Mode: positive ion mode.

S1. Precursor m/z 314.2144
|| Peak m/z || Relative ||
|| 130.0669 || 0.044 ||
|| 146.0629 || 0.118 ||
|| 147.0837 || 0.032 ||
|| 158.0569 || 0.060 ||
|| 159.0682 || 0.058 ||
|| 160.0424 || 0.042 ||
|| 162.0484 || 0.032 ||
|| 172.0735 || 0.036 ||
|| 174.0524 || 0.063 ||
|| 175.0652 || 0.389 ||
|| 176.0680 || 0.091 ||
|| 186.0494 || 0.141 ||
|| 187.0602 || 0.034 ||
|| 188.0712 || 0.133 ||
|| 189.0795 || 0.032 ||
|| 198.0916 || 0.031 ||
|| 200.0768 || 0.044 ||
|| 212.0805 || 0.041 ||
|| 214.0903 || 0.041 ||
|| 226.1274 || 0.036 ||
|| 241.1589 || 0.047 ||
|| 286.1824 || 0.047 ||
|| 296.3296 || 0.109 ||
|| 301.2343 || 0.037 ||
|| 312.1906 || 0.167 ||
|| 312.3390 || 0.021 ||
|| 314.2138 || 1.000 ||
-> Best ion formula, uncertain: C20H28NO2+. A better scan would help confirm this. RT = 408 s

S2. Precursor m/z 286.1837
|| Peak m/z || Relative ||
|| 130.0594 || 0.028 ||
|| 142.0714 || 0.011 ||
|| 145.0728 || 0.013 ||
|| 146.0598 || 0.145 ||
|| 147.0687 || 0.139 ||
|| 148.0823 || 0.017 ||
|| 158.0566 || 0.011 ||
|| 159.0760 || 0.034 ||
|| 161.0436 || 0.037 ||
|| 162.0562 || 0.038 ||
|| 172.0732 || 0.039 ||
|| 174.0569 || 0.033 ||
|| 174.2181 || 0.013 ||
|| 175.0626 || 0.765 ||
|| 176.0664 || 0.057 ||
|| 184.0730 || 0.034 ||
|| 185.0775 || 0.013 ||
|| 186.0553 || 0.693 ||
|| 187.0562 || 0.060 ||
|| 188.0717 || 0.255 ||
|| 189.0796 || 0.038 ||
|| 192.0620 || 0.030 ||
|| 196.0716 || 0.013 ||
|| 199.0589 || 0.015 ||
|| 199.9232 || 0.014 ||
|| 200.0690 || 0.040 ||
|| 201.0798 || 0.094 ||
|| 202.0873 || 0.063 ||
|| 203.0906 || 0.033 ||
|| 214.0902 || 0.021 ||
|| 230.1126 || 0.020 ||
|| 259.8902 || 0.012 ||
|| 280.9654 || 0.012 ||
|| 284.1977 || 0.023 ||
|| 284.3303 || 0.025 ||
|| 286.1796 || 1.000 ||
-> Reads as calcium adduct ion (CaC15H29NNa+). Confidence 0.79. RT = 406 s

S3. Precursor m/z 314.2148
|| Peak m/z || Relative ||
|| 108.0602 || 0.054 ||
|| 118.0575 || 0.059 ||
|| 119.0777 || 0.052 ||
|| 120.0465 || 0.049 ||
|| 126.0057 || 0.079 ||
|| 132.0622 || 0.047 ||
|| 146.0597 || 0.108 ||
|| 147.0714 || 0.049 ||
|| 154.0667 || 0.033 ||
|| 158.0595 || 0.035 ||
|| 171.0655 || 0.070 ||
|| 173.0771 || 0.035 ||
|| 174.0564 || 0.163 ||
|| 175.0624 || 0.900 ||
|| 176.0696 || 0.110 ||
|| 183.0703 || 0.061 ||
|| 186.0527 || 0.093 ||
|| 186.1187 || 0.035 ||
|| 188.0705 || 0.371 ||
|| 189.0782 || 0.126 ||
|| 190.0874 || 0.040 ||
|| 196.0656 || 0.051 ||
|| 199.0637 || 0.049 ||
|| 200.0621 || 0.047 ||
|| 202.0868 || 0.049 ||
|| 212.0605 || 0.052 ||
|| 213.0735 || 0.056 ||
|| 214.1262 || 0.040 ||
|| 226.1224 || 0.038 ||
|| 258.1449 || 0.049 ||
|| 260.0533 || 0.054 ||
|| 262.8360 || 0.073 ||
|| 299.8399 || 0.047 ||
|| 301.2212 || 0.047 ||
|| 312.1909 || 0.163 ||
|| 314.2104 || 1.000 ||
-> Likely metal adduct ion. Confidence 0.77. RT = 414 s

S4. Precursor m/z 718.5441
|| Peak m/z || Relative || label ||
|| 83.0847 || 0.083 || C6H11+ ||
|| 95.0879 || 0.094 ||  ||
|| 108.0901 || 0.097 ||  ||
|| 110.1072 || 0.062 ||  ||
|| 111.1194 || 0.078 ||  ||
|| 113.1374 || 0.083 ||  ||
|| 121.1103 || 0.067 ||  ||
|| 149.1305 || 0.073 ||  ||
|| 177.1595 || 0.086 ||  ||
|| 178.1620 || 0.065 ||  ||
|| 191.1699 || 0.078 ||  ||
|| 195.1384 || 0.078 || C12H19O2+ ||
|| 239.2359 || 0.231 || C16H31O+ ||
|| 240.2344 || 0.075 || C15H30NO+ ||
|| 260.1594 || 0.099 ||  ||
|| 265.2605 || 0.094 ||  ||
|| 266.2467 || 0.073 || C17H32NO+ ||
|| 280.2485 || 0.070 ||  ||
|| 282.2866 || 0.099 ||  ||
|| 308.2819 || 0.075 ||  ||
|| 321.3030 || 0.075 ||  ||
|| 334.1571 || 0.065 ||  ||
|| 356.3011 || 0.054 ||  ||
|| 553.4797 || 0.099 ||  ||
|| 575.5004 || 0.250 ||  ||
|| 576.4991 || 0.215 || C36H66NO4+ ||
|| 577.5148 || 1.000 || C37H69O4+ ||
|| 578.5106 || 0.271 ||  ||
|| 579.5081 || 0.124 || C33H72O5P+ ||
|| 613.3184 || 0.065 ||  ||
|| 671.4626 || 0.067 ||  ||
|| 704.3779 || 0.056 ||  ||
-> Best ion formula, uncertain: C39H77NO8P+. Likely class: Glycerophospholipids. Confidence 0.80. RT = 413 s

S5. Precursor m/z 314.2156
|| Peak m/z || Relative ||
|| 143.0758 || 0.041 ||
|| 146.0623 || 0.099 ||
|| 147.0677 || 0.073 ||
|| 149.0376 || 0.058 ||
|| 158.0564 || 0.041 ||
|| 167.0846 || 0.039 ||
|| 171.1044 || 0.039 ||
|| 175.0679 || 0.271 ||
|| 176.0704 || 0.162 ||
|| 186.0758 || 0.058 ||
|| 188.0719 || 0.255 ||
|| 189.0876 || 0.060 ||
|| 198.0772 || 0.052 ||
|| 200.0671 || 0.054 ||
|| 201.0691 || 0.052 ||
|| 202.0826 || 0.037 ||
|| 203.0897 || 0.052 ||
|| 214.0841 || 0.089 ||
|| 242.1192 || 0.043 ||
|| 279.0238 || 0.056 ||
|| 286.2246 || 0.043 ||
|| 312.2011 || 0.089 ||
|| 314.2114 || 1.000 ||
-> Best ion formula, uncertain: C20H28NO2+. A better scan would help confirm this. RT = 404 s

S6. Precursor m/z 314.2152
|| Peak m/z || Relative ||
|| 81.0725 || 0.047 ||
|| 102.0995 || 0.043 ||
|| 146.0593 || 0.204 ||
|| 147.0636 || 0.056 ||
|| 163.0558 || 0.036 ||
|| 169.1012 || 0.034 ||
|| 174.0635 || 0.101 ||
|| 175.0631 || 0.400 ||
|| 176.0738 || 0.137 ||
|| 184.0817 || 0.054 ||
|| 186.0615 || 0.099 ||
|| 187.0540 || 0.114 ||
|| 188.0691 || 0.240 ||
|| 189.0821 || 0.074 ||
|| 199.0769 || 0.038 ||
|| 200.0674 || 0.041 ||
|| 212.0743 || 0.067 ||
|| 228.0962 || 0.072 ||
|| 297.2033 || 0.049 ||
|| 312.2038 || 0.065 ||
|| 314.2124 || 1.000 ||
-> Best ion formula, uncertain: C20H28NO2+. A better scan would help confirm this. RT = 406 s

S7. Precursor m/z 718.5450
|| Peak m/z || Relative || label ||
|| 81.0724 || 0.075 ||  ||
|| 97.1001 || 0.075 || C7H13+ ||
|| 109.1001 || 0.050 || C8H13+ ||
|| 121.0968 || 0.048 ||  ||
|| 123.1224 || 0.073 ||  ||
|| 124.0109 || 0.073 ||  ||
|| 137.1386 || 0.067 ||  ||
|| 149.1311 || 0.067 || C11H17+ ||
|| 151.1461 || 0.042 ||  ||
|| 164.0175 || 0.042 ||  ||
|| 221.2459 || 0.056 ||  ||
|| 239.2418 || 0.222 ||  ||
|| 249.1119 || 0.085 || C14H17O4+ ||
|| 265.2608 || 0.056 ||  ||
|| 280.2818 || 0.052 ||  ||
|| 282.2795 || 0.060 || C18H36NO+ ||
|| 283.2777 || 0.044 ||  ||
|| 286.1817 || 0.069 || C18H24NO2+ ||
|| 288.2090 || 0.091 ||  ||
|| 290.1962 || 0.044 || C14H28NO5+ ||
|| 308.2861 || 0.079 ||  ||
|| 313.2742 || 0.150 || C19H37O3+ ||
|| 339.2755 || 0.073 ||  ||
|| 343.3206 || 0.058 || C21H43O3+ ||
|| 415.8622 || 0.046 ||  ||
|| 448.3722 || 0.052 ||  ||
|| 575.5062 || 0.127 || C37H67O4+ ||
|| 576.5046 || 0.127 ||  ||
|| 577.5200 || 1.000 || C37H69O4+ ||
|| 578.5185 || 0.283 ||  ||
|| 578.8851 || 0.039 ||  ||
|| 579.5058 || 0.054 || C33H72O5P+ ||
|| 590.7231 || 0.039 ||  ||
|| 676.2640 || 0.054 ||  ||
|| 683.0106 || 0.048 ||  ||
-> Best ion formula, uncertain: C39H77NO8P+. Likely class: Glycerophospholipids. Confidence 0.90. RT = 410 s

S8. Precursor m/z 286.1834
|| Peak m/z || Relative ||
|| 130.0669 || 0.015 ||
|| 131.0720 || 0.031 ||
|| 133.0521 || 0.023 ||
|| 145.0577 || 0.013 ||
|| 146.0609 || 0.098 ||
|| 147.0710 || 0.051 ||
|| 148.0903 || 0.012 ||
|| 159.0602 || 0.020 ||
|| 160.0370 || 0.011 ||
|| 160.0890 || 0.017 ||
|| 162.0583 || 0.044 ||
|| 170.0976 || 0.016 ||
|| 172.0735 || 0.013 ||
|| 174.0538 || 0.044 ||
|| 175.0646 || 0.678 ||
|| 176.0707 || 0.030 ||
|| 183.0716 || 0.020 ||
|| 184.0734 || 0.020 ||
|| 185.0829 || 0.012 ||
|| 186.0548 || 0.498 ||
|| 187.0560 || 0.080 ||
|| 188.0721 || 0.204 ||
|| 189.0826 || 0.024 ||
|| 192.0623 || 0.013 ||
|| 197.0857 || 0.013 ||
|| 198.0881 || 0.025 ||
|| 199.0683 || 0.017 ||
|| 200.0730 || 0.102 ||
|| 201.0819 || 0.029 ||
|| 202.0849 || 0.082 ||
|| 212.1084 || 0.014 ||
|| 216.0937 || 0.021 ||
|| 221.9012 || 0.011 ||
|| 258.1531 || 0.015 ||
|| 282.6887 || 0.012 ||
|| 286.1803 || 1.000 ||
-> Reads as calcium adduct ion (CaC15H29NNa+). Confidence 0.79. RT = 408 s

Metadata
Organism: Pseudomonas aeruginosa
Mass spectrometer: microTOF LC
Extract: ethyl acetate/methanol
Strain: PA14
Genotype: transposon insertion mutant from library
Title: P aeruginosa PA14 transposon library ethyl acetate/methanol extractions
Tags: proteomics
